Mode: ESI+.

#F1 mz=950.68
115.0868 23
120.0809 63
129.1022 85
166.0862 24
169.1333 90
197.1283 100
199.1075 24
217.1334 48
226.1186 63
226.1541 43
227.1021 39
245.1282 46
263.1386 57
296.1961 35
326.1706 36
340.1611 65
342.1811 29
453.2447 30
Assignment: Low-mass fragments fit 169.1333 C9H17N2O+, 129.1022 C6H13N2O+, 120.0809 C8H10N+, 115.0868 C5H11N2O+. Commonly read as 120.0809 (phenylalanine immonium), though other structures fit. RT = 3.5 min

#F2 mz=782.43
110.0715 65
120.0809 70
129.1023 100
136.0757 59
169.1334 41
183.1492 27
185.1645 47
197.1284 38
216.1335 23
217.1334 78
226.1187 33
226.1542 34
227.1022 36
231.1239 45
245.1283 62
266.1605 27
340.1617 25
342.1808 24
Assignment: Low-mass fragments fit 169.1334 C9H17N2O+, 136.0757 C8H10NO+, 129.1023 C6H13N2O+, 120.0809 C8H10N+. Commonly read as 136.0757 (tyrosine immonium), 120.0809 (phenylalanine immonium), though other structures fit. RT = 3.5 min

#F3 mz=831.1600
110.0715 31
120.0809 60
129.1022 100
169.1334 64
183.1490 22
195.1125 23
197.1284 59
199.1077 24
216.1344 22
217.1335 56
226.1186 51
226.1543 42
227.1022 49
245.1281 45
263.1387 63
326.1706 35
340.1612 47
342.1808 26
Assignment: Low-mass fragments fit 169.1334 C9H17N2O+, 129.1022 C6H13N2O+, 120.0809 C8H10N+. Commonly read as 120.0809 (phenylalanine immonium), though other structures fit. RT = 3.5 min

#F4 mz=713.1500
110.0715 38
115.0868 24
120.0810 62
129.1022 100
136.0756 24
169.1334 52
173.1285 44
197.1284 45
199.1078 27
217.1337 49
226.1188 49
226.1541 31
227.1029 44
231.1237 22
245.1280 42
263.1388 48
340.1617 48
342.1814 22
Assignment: Low-mass fragments fit 173.1285 C8H17N2O2+, 169.1334 C9H17N2O+, 136.0756 C8H10NO+, 129.1022 C6H13N2O+, 120.0810 C8H10N+, 115.0868 C5H11N2O+. Commonly read as 136.0756 (tyrosine immonium), 120.0810 (phenylalanine immonium), though other structures fit. RT = 3.5 min

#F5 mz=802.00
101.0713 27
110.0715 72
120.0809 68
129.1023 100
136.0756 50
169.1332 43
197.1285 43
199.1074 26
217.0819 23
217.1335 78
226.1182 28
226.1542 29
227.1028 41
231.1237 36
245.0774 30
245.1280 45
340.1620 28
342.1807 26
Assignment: Low-mass fragments fit 136.0756 C8H10NO+, 129.1023 C6H13N2O+, 120.0809 C8H10N+, 101.0713 C4H9N2O+. Commonly read as 136.0756 (tyrosine immonium), 120.0809 (phenylalanine immonium), though other structures fit. RT = 3.5 min

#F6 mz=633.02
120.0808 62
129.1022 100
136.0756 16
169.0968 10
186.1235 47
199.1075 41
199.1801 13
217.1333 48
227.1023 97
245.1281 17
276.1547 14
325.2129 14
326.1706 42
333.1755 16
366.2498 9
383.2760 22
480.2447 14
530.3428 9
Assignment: Low-mass fragments fit 136.0756 C8H10NO+, 129.1022 C6H13N2O+, 120.0808 C8H10N+. Commonly read as 136.0756 (tyrosine immonium), 120.0808 (phenylalanine immonium), though other structures fit. RT = 3.5 min

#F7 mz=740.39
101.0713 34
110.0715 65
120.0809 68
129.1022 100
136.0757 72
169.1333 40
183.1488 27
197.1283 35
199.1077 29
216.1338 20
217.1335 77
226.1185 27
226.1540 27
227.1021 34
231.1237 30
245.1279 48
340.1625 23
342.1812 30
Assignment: Low-mass fragments fit 169.1333 C9H17N2O+, 136.0757 C8H10NO+, 129.1022 C6H13N2O+, 120.0809 C8H10N+, 101.0713 C4H9N2O+. Commonly read as 136.0757 (tyrosine immonium), 120.0809 (phenylalanine immonium), though other structures fit. RT = 3.5 min

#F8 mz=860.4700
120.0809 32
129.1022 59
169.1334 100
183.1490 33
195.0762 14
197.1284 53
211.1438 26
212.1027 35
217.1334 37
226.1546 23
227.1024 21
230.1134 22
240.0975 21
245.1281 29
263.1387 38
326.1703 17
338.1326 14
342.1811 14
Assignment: Low-mass fragments fit 169.1334 C9H17N2O+, 129.1022 C6H13N2O+, 120.0809 C8H10N+. Commonly read as 120.0809 (phenylalanine immonium), though other structures fit. RT = 3.5 min

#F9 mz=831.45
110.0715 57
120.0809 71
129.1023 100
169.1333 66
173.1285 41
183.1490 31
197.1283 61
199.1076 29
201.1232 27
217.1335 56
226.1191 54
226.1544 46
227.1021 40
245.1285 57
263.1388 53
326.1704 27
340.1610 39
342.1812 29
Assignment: Low-mass fragments fit 173.1285 C8H17N2O2+, 169.1333 C9H17N2O+, 129.1023 C6H13N2O+, 120.0809 C8H10N+. Commonly read as 120.0809 (phenylalanine immonium), though other structures fit. RT = 3.5 min

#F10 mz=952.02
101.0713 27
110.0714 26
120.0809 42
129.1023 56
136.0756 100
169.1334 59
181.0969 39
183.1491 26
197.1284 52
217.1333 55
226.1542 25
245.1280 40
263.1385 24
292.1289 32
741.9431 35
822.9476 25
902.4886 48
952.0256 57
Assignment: Low-mass fragments fit 169.1334 C9H17N2O+, 136.0756 C8H10NO+, 129.1023 C6H13N2O+, 120.0809 C8H10N+, 110.0714 C5H8N3+, 101.0713 C4H9N2O+. Commonly read as 136.0756 (tyrosine immonium), 120.0809 (phenylalanine immonium), 110.0714 (histidine immonium), though other structures fit. RT = 3.5 min

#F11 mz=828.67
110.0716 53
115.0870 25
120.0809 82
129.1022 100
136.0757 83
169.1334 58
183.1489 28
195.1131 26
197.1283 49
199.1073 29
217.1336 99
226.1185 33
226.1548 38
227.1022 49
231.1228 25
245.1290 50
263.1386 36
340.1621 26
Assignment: Low-mass fragments fit 169.1334 C9H17N2O+, 136.0757 C8H10NO+, 129.1022 C6H13N2O+, 120.0809 C8H10N+, 115.0870 C5H11N2O+. Commonly read as 136.0757 (tyrosine immonium), 120.0809 (phenylalanine immonium), though other structures fit. RT = 3.5 min

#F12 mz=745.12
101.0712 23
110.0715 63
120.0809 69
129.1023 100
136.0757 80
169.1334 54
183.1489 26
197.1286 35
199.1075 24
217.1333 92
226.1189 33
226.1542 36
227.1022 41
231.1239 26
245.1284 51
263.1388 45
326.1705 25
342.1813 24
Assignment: Low-mass fragments fit 169.1334 C9H17N2O+, 136.0757 C8H10NO+, 129.1023 C6H13N2O+, 120.0809 C8H10N+, 101.0712 C4H9N2O+. Commonly read as 136.0757 (tyrosine immonium), 120.0809 (phenylalanine immonium), though other structures fit. RT = 3.5 min

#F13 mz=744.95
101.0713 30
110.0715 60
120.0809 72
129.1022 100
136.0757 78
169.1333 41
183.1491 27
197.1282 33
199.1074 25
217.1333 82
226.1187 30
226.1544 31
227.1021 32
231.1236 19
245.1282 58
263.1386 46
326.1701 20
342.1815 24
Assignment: Low-mass fragments fit 136.0757 C8H10NO+, 129.1022 C6H13N2O+, 120.0809 C8H10N+, 101.0713 C4H9N2O+. Commonly read as 136.0757 (tyrosine immonium), 120.0809 (phenylalanine immonium), though other structures fit. RT = 3.5 min

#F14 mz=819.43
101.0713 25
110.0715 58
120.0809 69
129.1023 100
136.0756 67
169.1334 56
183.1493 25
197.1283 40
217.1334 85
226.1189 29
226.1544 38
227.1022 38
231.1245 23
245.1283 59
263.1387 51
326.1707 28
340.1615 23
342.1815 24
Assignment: Low-mass fragments fit 169.1334 C9H17N2O+, 136.0756 C8H10NO+, 129.1023 C6H13N2O+, 120.0809 C8H10N+, 101.0713 C4H9N2O+. Commonly read as 136.0756 (tyrosine immonium), 120.0809 (phenylalanine immonium), though other structures fit. RT = 3.5 min

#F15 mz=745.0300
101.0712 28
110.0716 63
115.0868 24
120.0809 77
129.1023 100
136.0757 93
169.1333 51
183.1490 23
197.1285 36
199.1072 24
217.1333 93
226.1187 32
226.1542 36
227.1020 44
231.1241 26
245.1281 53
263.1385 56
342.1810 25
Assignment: Low-mass fragments fit 169.1333 C9H17N2O+, 136.0757 C8H10NO+, 129.1023 C6H13N2O+, 120.0809 C8H10N+, 115.0868 C5H11N2O+, 101.0712 C4H9N2O+. Commonly read as 136.0757 (tyrosine immonium), 120.0809 (phenylalanine immonium), though other structures fit. RT = 3.5 min

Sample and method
Listed for the study as a whole: Homo sapiens, Felis catus
Acquired on: qExactive
Extract: 70% methanol swab extract
Method: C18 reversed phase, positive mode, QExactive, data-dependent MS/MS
Study: Fermentation Festival Samples GNPS
Accession: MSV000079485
